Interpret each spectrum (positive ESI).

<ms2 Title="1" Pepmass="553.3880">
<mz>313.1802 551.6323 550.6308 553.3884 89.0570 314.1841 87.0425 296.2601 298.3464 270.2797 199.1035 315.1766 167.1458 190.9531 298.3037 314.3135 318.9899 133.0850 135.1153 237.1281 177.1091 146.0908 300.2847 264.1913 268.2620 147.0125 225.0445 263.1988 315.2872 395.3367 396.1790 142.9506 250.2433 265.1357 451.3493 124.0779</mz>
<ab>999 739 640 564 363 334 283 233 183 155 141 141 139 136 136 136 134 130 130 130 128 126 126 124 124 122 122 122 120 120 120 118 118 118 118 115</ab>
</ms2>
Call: Small ions: 146.0908 C5H12N3O2+, 87.0425 C4H7O2+. It comes off at 648 s.

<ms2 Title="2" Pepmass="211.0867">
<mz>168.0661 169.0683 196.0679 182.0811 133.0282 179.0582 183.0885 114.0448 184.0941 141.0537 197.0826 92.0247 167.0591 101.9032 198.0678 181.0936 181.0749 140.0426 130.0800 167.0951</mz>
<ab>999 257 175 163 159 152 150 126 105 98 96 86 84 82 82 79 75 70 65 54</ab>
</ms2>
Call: C13H11N2O+; most likely C13H10N2O as [M+H]+. No structure assigned. Much of the strong signal is not assigned to this ion. It comes off at 70 s.

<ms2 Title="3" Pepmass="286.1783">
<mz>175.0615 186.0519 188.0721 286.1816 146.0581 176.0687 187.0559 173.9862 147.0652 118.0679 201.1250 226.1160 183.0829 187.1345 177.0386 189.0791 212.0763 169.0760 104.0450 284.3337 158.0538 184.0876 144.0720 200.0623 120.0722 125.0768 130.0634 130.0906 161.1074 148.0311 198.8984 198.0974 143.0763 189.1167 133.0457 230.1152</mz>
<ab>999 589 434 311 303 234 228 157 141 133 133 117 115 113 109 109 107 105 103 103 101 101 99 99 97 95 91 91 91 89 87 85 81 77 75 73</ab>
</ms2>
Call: Ion formula C18H24NO2+; adduct and structure open. This scan alone may not settle the call. It comes off at 610 s.

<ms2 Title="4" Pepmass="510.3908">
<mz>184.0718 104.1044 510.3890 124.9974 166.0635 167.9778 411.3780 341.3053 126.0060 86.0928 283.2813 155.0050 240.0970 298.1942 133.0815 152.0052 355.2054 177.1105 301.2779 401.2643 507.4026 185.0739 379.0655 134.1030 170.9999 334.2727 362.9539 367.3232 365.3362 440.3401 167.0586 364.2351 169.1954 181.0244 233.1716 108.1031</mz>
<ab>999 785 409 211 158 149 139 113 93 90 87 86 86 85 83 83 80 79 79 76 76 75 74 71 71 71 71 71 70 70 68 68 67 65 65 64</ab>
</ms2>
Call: C26H57NO6P+; most likely C26H56NO6P as [M+H]+. No structure assigned. It comes off at 450 s.

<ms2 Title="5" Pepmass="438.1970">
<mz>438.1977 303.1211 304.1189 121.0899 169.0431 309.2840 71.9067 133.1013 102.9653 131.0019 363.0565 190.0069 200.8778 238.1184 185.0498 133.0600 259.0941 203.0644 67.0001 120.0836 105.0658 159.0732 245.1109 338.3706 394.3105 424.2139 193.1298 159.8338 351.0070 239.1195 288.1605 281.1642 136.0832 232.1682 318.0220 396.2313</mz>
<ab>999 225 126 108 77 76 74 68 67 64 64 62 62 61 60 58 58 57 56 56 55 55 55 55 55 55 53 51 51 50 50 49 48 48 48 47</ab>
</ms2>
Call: Best ion formula, uncertain: C24H30NaO6+. The selected precursor is its M+1 isotope peak. It comes off at 358 s.

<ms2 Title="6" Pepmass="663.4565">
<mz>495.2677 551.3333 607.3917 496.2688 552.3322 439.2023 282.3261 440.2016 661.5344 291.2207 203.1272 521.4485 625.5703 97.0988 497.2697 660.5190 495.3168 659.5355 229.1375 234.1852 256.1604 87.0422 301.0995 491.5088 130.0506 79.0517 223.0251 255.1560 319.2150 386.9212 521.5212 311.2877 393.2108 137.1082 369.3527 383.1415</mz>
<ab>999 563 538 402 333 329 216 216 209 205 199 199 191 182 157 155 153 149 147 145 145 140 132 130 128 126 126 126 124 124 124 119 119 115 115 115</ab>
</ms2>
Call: Tentatively Tris(2,4-di-tert-butylphenyl)phosphate, CC(C)(C)c1ccc(OP(=O)(Oc2ccc(C(C)(C)C)cc2C(C)(C)C)Oc2ccc(C(C)(C)C)cc2C(C)(C)C)c(C(C)(C)C)c1 (C42H63O4P, [M+H]+). It comes off at 764 s.

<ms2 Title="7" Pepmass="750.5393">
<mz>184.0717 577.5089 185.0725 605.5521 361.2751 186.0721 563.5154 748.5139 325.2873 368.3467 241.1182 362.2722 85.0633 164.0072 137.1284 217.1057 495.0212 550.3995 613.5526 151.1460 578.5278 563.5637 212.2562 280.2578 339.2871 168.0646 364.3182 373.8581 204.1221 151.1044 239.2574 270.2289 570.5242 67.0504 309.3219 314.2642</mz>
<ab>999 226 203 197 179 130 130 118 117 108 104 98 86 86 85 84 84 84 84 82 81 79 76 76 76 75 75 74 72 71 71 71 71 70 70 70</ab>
<annotation>"" "" "" "C39H73O4+" "" "" "" "" "C24H37+" "" "C9H22O5P+" "" "C5H9O+" "" "" "" "" "C32H57NO4P+" "C41H73O3+" "" "" "" "" "" "C21H39O3+" "C8H10NO3+" "C23H42NO2+" "" "C9H18NO4+" "" "" "" "C38H68NO2+" "" "" ""</annotation>
</ms2>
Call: Best ion formula, uncertain: C43H77NO7P+. It comes off at 523 s.

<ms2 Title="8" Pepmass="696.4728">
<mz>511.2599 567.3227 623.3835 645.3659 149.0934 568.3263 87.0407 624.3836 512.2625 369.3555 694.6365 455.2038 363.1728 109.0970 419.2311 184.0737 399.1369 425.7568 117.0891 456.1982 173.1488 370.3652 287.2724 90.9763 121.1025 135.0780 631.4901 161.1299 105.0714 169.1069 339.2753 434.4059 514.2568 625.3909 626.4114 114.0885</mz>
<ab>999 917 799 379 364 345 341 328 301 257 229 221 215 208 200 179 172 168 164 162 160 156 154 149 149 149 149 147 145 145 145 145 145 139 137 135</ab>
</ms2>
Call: Not annotated. It comes off at 711 s.

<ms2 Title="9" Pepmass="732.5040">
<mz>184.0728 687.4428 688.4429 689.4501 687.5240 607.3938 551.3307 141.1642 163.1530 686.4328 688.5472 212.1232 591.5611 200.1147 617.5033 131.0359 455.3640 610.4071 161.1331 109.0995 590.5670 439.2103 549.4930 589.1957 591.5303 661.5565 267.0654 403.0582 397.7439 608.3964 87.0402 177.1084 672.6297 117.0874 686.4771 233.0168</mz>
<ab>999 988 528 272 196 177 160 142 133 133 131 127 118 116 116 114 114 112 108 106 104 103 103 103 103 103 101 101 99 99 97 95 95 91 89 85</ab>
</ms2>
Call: Mass differences fit C2H7N to 687.4428. Small ions: 161.1331 C12H17+, 141.1642 C10H21+. It comes off at 771 s.

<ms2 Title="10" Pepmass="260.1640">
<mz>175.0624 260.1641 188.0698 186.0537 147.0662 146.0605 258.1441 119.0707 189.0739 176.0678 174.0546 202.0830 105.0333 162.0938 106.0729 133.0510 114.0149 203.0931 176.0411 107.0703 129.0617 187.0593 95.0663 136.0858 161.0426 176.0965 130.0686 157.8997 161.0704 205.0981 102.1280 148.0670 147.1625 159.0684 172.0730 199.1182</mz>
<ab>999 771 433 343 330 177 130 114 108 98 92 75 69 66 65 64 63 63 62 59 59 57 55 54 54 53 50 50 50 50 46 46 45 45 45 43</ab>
<annotation>"" "C16H22NO2+ (precursor)" "C11H10NO2+ loss of C5H12" "" "" "C9H8NO+" "" "" "" "" "C10H8NO2+ loss of C6H14" "" "C7H5O+" "" "" "" "" "" "" "" "" "" "" "" "" "" "" "" "" "" "C6H16N+" "" "" "" "" ""</annotation>
</ms2>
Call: C16H22NO2+; most likely C16H21NO2 as [M+H]+. No structure assigned. It comes off at 668 s.
Possible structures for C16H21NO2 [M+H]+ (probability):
2-heptyl-3-hydroxy-4(1H)-Quinolone, CCCCCCCc1nc2ccccc2c(O)c1O: 0.18
other: 0.82

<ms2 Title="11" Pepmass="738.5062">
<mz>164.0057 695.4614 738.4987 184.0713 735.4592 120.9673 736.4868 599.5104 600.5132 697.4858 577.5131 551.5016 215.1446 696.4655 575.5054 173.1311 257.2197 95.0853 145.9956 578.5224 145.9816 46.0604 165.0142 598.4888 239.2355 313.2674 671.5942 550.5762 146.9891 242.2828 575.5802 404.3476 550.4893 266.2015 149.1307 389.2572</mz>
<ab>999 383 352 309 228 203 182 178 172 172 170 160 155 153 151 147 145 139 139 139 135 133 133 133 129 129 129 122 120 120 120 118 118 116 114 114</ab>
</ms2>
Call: Best ion formula, uncertain: C39H74NNaO8P+. This scan alone may not settle the call. It comes off at 674 s.

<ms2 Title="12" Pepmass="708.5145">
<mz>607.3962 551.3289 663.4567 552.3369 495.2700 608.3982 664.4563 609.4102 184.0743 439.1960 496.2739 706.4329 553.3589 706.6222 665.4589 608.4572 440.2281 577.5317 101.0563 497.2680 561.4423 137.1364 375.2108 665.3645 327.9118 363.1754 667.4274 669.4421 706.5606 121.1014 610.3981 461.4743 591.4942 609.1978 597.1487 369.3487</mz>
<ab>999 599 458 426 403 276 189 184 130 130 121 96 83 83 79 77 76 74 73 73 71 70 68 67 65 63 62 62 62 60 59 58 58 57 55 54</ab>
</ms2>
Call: Mass differences fit C2H7N to 663.4567. Small ions: 121.1014 C9H13+. It comes off at 767 s.

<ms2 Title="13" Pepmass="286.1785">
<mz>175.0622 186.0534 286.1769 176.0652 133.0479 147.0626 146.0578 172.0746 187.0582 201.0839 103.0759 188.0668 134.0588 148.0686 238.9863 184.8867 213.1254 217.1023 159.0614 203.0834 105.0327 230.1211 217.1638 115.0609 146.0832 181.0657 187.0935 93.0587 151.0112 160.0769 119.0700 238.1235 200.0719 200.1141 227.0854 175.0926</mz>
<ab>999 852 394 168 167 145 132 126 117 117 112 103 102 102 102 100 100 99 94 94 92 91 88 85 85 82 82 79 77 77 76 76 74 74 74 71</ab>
<annotation>"" "C11H8NO2+" "C18H24NO2+ (precursor)" "" "" "" "" "C11H10NO+" "" "" "C5H11O2+" "" "C8H8NO+" "" "" "" "C15H17O+ loss of C3H7NO" "" "" "" "C7H5O+" "" "" "" "" "" "" "" "" "" "" "C16H16NO+ loss of C2H8O" "" "" "" ""</annotation>
</ms2>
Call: Best ion formula, uncertain: C18H24NO2+. It comes off at 741 s.

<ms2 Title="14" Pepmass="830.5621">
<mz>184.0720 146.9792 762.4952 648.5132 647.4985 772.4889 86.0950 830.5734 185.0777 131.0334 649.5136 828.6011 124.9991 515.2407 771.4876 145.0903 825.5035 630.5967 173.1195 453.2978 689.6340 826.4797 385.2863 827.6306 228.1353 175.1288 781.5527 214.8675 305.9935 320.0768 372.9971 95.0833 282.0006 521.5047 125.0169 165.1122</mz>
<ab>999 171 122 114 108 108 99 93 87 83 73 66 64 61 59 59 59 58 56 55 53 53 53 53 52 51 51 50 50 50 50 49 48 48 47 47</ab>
<annotation>"" "" "" "" "" "C44H71NO8P+ loss of C4H10" "C5H12N+" "C48H81NO8P+ (precursor)" "" "C5H7O4+" "" "" "C2H6O4P+" "" "C45H72O8P+ loss of C3H9N" "" "" "C45H76N+" "" "" "" "" "" "" "C8H23NO4P+" "" "" "" "" "" "" "" "" "C38H65+" "" "C7H17O4+"</annotation>
</ms2>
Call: A weak lead: PC 40:8, C48H80NO8P, [M+H]+. This scan alone may not settle the call. It comes off at 612 s.

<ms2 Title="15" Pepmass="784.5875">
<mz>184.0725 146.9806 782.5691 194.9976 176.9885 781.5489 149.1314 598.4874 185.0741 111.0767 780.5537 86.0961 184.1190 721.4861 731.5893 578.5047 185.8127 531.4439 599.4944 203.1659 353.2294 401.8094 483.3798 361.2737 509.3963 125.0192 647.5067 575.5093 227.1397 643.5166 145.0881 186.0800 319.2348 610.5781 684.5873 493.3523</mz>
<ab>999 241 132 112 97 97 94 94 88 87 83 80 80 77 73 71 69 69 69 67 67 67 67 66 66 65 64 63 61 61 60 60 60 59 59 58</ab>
<annotation>"" "" "" "" "" "" "C11H17+" "" "" "" "" "C5H12N+" "" "" "" "" "" "" "" "" "C20H33O5+" "" "C25H56O6P+" "C23H37O3+" "C27H58O6P+" "" "C43H67O4+" "" "C9H24O4P+" "" "" "" "" "C38H76NO4+" "C44H78NO4+" ""</annotation>
</ms2>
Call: C44H83NO8P+; most likely C44H82NO8P as [M+H]+. No structure assigned. Class: Glycerophospholipids. It comes off at 704 s.

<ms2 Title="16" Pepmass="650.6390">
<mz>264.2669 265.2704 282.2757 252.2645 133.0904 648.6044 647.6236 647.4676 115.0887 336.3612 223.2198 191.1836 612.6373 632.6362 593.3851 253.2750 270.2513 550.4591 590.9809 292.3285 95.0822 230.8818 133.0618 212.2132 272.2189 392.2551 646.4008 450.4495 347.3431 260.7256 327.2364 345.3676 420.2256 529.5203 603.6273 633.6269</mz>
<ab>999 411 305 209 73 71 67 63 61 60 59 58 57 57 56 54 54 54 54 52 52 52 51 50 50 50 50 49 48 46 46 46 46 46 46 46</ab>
<annotation>"C18H34N+" "" "C18H36NO+" "" "" "" "" "" "" "C23H46N+" "" "" "" "C42H82NO2+ loss of H2O" "" "" "" "" "" "" "" "" "" "" "C15H30NO3+" "" "" "" "" "" "" "" "" "" "" ""</annotation>
</ms2>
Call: Probably Cer 42:1;O2, C42H83NO3, as [M+H]+. It comes off at 774 s.

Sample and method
Organism listed for the study: Homo sapiens
Mass spectrometer: maXis
Preparation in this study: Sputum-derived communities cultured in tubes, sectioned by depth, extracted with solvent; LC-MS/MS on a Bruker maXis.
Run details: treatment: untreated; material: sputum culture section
Project: 3D WinCF Tubes
